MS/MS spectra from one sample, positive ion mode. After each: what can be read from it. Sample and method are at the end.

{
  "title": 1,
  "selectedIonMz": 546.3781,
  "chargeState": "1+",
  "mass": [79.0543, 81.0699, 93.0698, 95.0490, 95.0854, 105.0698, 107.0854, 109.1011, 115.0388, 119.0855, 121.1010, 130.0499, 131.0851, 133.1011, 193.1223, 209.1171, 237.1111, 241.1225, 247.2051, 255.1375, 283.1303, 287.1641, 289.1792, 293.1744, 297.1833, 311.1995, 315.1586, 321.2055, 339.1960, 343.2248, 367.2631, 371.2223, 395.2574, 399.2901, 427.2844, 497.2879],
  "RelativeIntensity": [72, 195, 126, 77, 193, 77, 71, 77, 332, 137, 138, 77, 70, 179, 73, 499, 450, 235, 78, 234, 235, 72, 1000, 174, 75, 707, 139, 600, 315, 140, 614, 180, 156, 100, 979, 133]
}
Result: Small ions: 131.0851 C10H11+, 130.0499 C5H8NO3+, 121.1010 C9H13+, 119.0855 C9H11+, 115.0388 C5H7O3+, 109.1011 C8H13+, 107.0854 C8H11+, 105.0698 C8H9+, 95.0854 C7H11+, 95.0490 C6H7O+, 93.0698 C7H9+, 81.0699 C6H9+, 79.0543 C6H7+. Elutes at 10.9 min.

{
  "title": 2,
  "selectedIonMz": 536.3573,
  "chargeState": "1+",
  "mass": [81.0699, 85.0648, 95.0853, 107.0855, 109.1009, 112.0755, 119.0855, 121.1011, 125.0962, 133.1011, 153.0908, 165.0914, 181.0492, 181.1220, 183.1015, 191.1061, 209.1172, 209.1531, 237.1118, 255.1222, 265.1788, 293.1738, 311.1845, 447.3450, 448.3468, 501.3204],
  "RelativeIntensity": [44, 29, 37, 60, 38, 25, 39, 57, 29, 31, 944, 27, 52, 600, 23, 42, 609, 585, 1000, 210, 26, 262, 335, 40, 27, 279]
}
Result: Small ions: 121.1011 C9H13+, 107.0855 C8H11+. Elutes at 11.0 min.

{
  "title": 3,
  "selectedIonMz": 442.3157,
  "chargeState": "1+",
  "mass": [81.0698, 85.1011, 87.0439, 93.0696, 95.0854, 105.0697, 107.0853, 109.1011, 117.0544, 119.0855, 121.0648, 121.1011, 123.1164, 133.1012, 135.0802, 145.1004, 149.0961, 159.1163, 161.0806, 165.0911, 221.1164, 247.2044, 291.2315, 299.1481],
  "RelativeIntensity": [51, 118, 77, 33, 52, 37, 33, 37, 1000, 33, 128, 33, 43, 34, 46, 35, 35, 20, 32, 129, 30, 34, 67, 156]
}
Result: Small ions: 165.0911 C10H13O2+, 121.0648 C8H9O+, 117.0544 C5H9O3+, 95.0854 C7H11+, 87.0439 C4H7O2+, 85.1011 C6H13+, 81.0698 C6H9+. Elutes at 11.0 min.

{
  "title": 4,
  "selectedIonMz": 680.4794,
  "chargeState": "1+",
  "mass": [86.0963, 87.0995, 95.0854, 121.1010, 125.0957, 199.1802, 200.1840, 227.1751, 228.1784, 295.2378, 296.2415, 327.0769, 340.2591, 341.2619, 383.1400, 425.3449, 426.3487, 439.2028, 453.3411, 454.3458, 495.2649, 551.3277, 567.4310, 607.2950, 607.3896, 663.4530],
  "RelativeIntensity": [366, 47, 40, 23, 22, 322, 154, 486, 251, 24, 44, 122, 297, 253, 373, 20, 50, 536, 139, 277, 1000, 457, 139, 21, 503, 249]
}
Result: Small ions: 86.0963 C5H12N+. Elutes at 11.0 min.

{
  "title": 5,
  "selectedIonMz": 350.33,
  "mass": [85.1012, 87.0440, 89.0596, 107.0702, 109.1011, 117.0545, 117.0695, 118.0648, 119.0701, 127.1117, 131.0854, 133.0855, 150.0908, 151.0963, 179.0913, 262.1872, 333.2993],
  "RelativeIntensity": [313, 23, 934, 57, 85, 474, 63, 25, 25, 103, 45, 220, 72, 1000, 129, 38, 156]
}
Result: Small ions: 127.1117 C8H15O+, 117.0695 C9H9+, 117.0545 C5H9O3+, 109.1011 C8H13+, 107.0702 C4H11O3+, 89.0596 C4H9O2+, 85.1012 C6H13+. Often a marker: 89.0596 (polyethylene glycol unit); isomers are possible. Elutes at 11.0 min.

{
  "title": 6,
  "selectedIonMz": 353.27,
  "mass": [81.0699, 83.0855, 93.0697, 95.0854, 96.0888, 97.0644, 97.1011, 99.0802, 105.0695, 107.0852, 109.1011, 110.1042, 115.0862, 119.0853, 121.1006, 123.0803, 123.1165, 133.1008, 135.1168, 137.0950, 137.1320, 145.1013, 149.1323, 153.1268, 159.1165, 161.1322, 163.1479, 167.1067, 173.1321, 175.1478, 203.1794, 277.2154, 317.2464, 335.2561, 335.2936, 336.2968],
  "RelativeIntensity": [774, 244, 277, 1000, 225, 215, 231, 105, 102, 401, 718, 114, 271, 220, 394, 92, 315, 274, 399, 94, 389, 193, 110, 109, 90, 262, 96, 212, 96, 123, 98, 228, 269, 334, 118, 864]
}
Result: Small ions: 163.1479 C12H19+, 161.1322 C12H17+, 149.1323 C11H17+, 137.1320 C10H17+, 135.1168 C10H15+, 123.1165 C9H15+, 123.0803 C8H11O+, 121.1006 C9H13+, 119.0853 C9H11+, 115.0862 C5H11N2O+, 109.1011 C8H13+, 107.0852 C8H11+, 105.0695 C8H9+, 99.0802 C6H11O+, 97.1011 C7H13+, 95.0854 C7H11+, 93.0697 C7H9+, 83.0855 C6H11+, 81.0699 C6H9+. Elutes at 11.0 min.

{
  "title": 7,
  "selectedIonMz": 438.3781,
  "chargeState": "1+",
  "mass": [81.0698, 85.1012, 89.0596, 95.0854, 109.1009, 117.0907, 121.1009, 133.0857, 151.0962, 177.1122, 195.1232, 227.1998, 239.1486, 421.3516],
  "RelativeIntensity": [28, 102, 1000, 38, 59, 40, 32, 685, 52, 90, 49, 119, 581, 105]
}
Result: Small ions: 109.1009 C8H13+, 89.0596 C4H9O2+, 85.1012 C6H13+. Often a marker: 89.0596 (polyethylene glycol unit); isomers are possible. Elutes at 11.0 min.

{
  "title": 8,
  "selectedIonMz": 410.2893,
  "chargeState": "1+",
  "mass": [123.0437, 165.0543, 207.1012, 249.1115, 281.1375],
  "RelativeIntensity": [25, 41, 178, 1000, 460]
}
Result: Unassigned. Elutes at 11.0 min.

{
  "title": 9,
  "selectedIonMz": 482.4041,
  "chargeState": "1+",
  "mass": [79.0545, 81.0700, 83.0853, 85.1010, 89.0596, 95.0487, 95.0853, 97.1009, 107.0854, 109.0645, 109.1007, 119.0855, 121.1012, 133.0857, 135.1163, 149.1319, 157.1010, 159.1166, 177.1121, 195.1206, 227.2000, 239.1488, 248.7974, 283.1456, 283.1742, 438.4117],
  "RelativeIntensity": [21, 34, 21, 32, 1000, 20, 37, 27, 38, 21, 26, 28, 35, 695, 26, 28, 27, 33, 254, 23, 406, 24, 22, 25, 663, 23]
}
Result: Small ions: 89.0596 C4H9O2+. Often a marker: 89.0596 (polyethylene glycol unit); isomers are possible. Elutes at 11.0 min.

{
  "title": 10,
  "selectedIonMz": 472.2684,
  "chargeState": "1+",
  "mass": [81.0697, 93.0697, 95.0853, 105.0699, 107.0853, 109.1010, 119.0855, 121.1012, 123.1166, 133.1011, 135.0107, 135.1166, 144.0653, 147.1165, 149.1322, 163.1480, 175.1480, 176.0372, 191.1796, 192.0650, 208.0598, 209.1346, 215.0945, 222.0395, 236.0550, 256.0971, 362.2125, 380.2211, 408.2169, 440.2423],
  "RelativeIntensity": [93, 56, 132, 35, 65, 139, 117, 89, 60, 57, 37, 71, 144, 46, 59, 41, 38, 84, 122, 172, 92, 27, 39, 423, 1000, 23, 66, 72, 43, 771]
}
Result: Small ions: 149.1322 C11H17+, 144.0653 C6H10NO3+, 135.1166 C10H15+, 123.1166 C9H15+, 121.1012 C9H13+, 119.0855 C9H11+, 109.1010 C8H13+, 107.0853 C8H11+, 95.0853 C7H11+, 93.0697 C7H9+, 81.0697 C6H9+. Elutes at 11.1 min.

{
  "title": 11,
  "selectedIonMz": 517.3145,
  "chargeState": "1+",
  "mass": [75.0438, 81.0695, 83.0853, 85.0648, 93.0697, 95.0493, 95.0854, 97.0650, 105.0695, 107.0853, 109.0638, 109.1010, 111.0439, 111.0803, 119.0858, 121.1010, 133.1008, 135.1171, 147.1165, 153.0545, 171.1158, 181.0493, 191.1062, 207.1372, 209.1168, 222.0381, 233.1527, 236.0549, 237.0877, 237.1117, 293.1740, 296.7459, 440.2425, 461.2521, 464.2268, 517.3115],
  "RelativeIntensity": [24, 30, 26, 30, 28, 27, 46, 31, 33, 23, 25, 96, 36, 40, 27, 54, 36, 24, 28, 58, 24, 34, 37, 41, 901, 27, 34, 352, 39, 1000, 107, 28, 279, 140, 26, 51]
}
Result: Small ions: 153.0545 C8H9O3+, 121.1010 C9H13+, 109.1010 C8H13+. Elutes at 11.1 min.

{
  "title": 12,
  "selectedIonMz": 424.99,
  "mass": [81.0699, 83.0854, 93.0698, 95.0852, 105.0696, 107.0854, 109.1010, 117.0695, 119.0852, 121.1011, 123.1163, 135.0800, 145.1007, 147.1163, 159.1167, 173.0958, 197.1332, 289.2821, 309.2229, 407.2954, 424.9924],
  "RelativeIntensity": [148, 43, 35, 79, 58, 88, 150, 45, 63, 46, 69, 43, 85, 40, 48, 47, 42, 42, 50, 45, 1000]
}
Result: Small ions: 159.1167 C12H15+, 147.1163 C11H15+, 123.1163 C9H15+, 121.1011 C9H13+, 119.0852 C9H11+, 117.0695 C9H9+, 109.1010 C8H13+, 107.0854 C8H11+, 105.0696 C8H9+, 95.0852 C7H11+, 93.0698 C7H9+, 83.0854 C6H11+, 81.0699 C6H9+. Elutes at 11.1 min.

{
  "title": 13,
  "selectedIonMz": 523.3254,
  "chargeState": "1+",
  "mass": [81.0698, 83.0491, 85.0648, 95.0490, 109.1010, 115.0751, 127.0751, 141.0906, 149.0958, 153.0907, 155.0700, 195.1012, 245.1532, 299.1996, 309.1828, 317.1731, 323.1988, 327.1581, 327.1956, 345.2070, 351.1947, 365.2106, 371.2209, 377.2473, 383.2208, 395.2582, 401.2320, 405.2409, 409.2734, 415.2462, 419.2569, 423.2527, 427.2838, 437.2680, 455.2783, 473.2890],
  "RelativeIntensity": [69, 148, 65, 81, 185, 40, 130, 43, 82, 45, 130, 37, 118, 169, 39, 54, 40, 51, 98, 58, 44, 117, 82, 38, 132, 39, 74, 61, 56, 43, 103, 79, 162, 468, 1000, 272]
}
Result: Small ions: 155.0700 C8H11O3+, 149.0958 C10H13O+, 127.0751 C7H11O2+, 109.1010 C8H13+, 95.0490 C6H7O+, 85.0648 C5H9O+, 83.0491 C5H7O+, 81.0698 C6H9+. Elutes at 11.1 min.

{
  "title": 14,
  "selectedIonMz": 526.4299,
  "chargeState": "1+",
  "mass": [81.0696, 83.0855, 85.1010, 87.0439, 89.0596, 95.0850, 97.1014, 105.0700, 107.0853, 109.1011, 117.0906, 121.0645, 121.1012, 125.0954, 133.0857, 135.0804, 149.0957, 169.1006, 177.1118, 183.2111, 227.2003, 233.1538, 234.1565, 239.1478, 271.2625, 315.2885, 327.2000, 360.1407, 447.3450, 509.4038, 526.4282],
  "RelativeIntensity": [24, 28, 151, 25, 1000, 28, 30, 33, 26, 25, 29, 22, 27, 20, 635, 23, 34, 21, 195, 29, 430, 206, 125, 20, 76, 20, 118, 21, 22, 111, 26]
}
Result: Small ions: 89.0596 C4H9O2+, 85.1010 C6H13+. Often a marker: 89.0596 (polyethylene glycol unit); isomers are possible. Elutes at 11.1 min.

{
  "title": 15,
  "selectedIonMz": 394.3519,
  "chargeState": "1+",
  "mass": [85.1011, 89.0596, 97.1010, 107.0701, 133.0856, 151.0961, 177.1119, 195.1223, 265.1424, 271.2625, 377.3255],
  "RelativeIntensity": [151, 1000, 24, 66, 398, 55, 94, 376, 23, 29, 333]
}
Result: Small ions: 107.0701 C4H11O3+, 89.0596 C4H9O2+, 85.1011 C6H13+. Often a marker: 89.0596 (polyethylene glycol unit); isomers are possible. Elutes at 11.1 min.

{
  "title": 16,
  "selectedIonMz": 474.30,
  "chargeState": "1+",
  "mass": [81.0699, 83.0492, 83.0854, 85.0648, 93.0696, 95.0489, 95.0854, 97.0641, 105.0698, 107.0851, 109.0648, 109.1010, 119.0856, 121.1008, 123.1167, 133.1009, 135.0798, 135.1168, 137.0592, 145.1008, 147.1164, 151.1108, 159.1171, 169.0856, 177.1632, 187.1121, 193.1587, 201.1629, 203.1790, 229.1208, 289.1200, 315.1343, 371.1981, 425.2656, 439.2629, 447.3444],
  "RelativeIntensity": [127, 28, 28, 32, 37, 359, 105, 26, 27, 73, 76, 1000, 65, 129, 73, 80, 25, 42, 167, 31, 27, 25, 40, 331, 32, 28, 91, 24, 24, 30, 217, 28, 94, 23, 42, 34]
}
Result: Small ions: 123.1167 C9H15+, 121.1008 C9H13+, 119.0856 C9H11+, 109.1010 C8H13+, 109.0648 C7H9O+, 107.0851 C8H11+, 95.0854 C7H11+, 95.0489 C6H7O+, 81.0699 C6H9+. Elutes at 11.1 min.
